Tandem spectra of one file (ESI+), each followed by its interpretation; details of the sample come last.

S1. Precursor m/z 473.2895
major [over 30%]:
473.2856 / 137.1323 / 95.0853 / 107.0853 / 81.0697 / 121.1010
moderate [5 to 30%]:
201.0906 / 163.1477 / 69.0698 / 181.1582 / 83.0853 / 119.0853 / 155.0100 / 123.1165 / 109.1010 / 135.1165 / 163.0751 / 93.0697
Ranked ion formulas (unconfirmed): C29H37N4O2+ 0.11. Low-mass fragments fit 163.1477 C12H19+, 137.1323 C10H17+, 135.1165 C10H15+, 123.1165 C9H15+, 119.0853 C9H11+, 109.1010 C8H13+, 107.0853 C8H11+, 95.0853 C7H11+, 93.0697 C7H9+, 83.0853 C6H11+, 81.0697 C6H9+, 69.0698 C5H9+. Observed at 6.4 min.

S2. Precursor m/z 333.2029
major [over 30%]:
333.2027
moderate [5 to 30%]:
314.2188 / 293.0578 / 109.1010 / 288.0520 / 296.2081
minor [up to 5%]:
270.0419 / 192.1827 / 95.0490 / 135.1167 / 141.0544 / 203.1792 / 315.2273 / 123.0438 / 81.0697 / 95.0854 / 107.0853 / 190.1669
Ion formula probably C18H30NaO4+. This scan alone may not settle the call. Observed at 6.4 min.

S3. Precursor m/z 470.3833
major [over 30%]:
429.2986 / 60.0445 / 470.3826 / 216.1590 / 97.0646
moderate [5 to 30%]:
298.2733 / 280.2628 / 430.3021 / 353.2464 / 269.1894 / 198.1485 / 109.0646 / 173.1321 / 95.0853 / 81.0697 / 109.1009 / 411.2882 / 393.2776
Ion formula probably C27H52NO5+. This scan alone may not settle the call. Confidence 0.76. Observed at 6.4 min.
Fragment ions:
- 470.3826: precursor
- 298.2733: C18H36NO2+
- 280.2628: C18H34NO+
- 216.1590: C11H22NO3+
- 198.1485: C11H20NO2+
- 173.1321: C13H17+
- 109.1009: C8H13+
- 109.0646: C7H9O+
- 97.0646: C6H9O+
- 95.0853: C7H11+
- 81.0697: C6H9+
- 60.0445: C2H6NO+

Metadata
Source: Alternaria
Acquired on: Q Exactive
Extract: ethyl acetate
Method: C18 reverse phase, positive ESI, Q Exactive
Time: 3 weeks
Material: fungal culture extract
Study: Chemical and Genetic Fungal Diversity
